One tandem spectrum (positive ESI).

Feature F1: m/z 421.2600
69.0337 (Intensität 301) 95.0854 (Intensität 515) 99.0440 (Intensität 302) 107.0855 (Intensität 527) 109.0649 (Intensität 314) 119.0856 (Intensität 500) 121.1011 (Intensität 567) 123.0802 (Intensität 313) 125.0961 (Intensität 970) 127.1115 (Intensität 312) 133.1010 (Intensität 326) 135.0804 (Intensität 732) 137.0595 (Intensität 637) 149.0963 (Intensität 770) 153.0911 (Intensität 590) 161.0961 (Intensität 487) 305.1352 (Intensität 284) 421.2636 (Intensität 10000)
Candidate ion formulas, none certain: C25H33N4O2+ (score 0.55, explains 96%). Top candidate: [M+H]+ of C25H32N4O2. If C25H33N4O2+: fragment formulas: 153.0911 C9H13O2+, 149.0963 C10H13O+, 137.0595 C8H9O2+, 107.0855 C8H11+. Eluted at 248 s.

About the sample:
Organism or sample type: Homo sapiens
Instrument: Q Exactive
Treatment: sleep restriction/sleep loss
Material: stool
Method: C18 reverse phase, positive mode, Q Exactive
Extract: ethanol-water (9:1)
Time: visit 2
Study: ONR Primary - Stool
MassIVE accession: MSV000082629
